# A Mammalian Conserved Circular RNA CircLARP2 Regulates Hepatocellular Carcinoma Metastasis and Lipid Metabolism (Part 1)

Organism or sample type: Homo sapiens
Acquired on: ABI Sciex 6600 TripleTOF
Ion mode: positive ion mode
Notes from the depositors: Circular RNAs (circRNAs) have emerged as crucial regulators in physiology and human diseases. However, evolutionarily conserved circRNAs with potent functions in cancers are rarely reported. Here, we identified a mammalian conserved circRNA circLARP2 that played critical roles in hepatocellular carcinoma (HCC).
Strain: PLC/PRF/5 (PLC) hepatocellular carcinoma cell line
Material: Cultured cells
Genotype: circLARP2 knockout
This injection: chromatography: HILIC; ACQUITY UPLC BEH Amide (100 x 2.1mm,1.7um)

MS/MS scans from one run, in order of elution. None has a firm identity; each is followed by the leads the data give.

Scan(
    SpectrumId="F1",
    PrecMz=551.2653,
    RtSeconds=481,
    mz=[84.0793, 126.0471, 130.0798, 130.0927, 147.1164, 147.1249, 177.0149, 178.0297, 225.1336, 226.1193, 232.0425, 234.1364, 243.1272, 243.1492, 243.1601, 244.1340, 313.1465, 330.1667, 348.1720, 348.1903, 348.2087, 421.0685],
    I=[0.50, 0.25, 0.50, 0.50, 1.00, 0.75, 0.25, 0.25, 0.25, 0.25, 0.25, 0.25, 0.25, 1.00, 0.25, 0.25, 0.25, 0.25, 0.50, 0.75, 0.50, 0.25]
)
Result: By mass alone: 147.1249 C5H15N4O+, 147.1164 C11H15+. Formula: undetermined. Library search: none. The spectrum may be mixed.

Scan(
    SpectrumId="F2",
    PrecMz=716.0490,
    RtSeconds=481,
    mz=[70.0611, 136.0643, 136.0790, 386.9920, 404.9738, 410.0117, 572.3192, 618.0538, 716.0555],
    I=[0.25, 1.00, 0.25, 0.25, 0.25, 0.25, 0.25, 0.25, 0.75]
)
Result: [M+H]+ of C24H24N5O15P3; best candidate, uncertain: 3'-O-(4-Benzoyl)benzoyl ATP, Nc1ncnc2c1ncn2C1OC(COP(=O)(O)OP(=O)(O)OP(=O)(O)O)C(OC(=O)c2ccc(C(=O)c3ccccc3)cc2)C1O.

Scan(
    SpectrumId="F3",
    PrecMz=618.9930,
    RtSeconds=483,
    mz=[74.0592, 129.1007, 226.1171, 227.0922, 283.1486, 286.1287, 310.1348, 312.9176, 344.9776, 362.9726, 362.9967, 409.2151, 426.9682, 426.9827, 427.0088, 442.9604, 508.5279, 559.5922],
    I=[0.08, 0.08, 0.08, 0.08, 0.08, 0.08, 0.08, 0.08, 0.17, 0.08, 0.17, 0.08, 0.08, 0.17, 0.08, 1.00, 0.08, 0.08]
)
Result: Precursor loses C6H8O6 to 442.9604. By mass alone: 74.0592 C3H8NO+. Formula: undetermined. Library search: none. The spectrum may be mixed.

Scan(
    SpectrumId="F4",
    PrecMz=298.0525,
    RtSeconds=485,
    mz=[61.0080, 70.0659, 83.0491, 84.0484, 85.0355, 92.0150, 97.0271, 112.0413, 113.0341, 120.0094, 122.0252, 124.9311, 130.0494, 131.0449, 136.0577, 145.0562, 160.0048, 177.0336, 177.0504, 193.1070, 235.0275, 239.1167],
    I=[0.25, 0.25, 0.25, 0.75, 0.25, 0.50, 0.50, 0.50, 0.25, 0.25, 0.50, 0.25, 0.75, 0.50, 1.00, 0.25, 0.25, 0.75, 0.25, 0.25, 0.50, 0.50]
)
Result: Ion formula probably C10H13NNaO8+. Another ion of the same compound would help confirm this. Some main peaks are unassigned, so the spectrum may be mixed.

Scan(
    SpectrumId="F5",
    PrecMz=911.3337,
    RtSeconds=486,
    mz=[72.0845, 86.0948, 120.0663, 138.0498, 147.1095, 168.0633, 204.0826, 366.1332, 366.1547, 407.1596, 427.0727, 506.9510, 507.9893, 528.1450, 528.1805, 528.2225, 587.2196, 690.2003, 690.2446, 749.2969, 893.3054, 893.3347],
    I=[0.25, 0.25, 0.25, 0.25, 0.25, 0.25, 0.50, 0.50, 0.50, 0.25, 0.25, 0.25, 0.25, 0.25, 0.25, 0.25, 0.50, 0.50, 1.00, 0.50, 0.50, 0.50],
    label=["", "", "C4H10NO3+", "", "", "", "", "C21H20NO5+", "C18H24NO7+", "C23H23N2O5+", "", "", "C8H14NO24+", "", "", "", "C23H39O17+", "", "C26H44NO20+", "", "", ""]
)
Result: C34H59N2O26+; most likely C34H58N2O26 as [M+H]+. No structure assigned. Class: Organooxygen compounds. The spectrum may be mixed.
Chance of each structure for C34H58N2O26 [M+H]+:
- Glycan Man3a, CC(=O)NC1C(O)OC(CO)C(OC2OC(CO)C(OC3OC(COC4OC(CO)C(O)C(O)C4O)C(O)C(OC4OC(CO)C(O)C(O)C4O)C3O)C(O)C2NC(C)=O)C1O, p=5%
- CC(=O)NC1C(OC2C(CO)OC(OC3C(CO)OC(OCC4OC(OCC5OC(O)C(O)C(O)C5O)C(O)C(O)C4O)C(NC(C)=O)C3O)C(O)C2O)OC(CO)C(O)C1O, p=4%
- CC(=O)NC1C(OCC2OC(O)C(O)C(OC3OC(CO)C(OC4OC(CO)C(O)C(O)C4O)C(O)C3NC(C)=O)C2O)OC(CO)C(OC2OC(CO)C(O)C(O)C2O)C1O, p=4%
- CC(=O)NC1C(O)OC(CO)C(OC2OC(CO)C(OC3OC(CO)C(O)C(OC4OC(CO)C(O)C(OC5OC(CO)C(O)C(O)C5O)C4NC(C)=O)C3O)C(O)C2O)C1O, p=3%
- not listed, p=84%

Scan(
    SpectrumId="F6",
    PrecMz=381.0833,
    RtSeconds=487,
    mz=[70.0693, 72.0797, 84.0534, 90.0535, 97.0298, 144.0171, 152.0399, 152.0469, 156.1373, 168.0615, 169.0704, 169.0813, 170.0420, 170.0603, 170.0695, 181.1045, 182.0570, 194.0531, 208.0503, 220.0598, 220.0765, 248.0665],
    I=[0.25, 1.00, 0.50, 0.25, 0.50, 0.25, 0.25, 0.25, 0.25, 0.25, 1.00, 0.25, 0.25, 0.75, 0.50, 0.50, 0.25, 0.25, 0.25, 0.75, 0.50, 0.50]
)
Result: By mass alone: 90.0535 C3H8NO2+, 72.0797 C4H10N+. Formula: undetermined. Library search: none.

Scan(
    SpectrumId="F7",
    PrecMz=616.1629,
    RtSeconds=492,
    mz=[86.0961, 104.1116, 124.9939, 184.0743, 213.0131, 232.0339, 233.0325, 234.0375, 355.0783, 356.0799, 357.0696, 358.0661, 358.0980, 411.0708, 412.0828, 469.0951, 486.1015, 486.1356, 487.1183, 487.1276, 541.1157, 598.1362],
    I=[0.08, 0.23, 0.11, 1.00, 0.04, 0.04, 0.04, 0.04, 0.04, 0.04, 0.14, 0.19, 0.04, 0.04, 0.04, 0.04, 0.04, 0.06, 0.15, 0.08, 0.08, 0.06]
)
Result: Precursor loses C5H7NO3 to 487.1183. By mass alone: 86.0961 C5H12N+. Candidate ion formulas, none certain: C27H31NNaO14+, score 0.13. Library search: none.

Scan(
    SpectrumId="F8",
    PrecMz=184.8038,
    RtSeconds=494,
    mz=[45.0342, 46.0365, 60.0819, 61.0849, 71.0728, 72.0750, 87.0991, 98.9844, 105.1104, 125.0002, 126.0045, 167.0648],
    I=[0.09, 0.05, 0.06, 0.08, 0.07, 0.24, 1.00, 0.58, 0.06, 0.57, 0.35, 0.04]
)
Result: Formula: undetermined. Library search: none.

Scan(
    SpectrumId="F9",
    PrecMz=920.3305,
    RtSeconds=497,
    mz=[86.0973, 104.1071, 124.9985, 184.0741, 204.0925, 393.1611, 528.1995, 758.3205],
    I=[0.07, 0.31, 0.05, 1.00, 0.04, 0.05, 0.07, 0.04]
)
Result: By mass alone: 104.1071 C5H14NO+, 86.0973 C5H12N+. Commonly read as 104.1071 (choline), though other structures fit. Formula: undetermined. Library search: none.

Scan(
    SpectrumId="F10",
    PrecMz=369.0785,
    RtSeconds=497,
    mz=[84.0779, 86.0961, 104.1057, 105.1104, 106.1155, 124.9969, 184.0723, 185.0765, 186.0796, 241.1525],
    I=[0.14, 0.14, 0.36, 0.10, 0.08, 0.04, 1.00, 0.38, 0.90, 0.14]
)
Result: By mass alone: 104.1057 C5H14NO+, 86.0961 C5H12N+. Commonly read as 104.1057 (choline), though other structures fit. Formula: undetermined. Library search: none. The spectrum may be mixed.

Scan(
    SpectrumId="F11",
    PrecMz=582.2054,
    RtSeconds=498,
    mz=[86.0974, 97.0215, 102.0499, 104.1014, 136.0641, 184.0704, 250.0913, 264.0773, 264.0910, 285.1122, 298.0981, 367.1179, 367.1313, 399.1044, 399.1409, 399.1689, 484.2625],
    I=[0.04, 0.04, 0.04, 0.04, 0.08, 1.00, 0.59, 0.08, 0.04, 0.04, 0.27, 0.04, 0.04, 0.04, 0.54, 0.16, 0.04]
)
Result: Candidate ion formulas, none certain: C27H33N3NaO10+, score 0.24. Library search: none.

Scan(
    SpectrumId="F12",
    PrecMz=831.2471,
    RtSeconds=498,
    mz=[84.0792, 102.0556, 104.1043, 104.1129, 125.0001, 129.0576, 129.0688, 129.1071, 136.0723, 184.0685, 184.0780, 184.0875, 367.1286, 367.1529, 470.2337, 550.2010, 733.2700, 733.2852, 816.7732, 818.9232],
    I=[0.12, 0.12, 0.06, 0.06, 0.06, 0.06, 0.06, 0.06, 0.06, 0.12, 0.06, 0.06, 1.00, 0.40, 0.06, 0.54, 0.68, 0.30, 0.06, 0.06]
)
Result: Precursor loses H3PO4 to 733.2700. By mass alone: 102.0556 C4H8NO2+. Formula: undetermined. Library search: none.

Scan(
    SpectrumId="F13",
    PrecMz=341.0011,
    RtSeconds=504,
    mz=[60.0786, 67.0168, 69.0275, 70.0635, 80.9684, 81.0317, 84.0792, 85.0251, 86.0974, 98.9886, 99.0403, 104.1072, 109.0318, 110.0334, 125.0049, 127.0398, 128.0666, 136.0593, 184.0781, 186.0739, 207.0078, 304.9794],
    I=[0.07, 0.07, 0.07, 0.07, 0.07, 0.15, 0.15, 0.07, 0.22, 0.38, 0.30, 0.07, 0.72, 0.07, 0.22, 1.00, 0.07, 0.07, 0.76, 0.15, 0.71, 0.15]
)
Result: Precursor loses 2 H2O to 304.9794. By mass alone: 104.1072 C5H14NO+, 86.0974 C5H12N+. Commonly read as 86.0974 (leucine or isoleucine immonium), though other structures fit. Formula: undetermined. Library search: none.

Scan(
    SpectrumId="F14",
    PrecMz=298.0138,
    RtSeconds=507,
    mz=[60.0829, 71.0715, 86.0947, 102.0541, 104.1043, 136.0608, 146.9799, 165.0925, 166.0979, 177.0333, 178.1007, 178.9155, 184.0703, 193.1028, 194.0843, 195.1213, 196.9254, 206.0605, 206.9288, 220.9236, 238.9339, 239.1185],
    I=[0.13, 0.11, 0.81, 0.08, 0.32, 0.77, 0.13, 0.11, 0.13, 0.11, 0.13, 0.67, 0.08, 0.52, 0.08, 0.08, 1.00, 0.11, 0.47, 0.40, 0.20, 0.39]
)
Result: Formula: undetermined. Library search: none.

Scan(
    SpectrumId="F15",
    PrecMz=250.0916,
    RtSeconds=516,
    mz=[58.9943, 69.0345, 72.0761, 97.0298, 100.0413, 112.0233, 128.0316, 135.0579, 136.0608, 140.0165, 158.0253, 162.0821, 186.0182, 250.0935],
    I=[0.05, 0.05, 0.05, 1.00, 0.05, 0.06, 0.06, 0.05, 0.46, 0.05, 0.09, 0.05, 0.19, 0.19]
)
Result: Ion formula probably C10H12N5O3+. This scan alone may not settle the call.
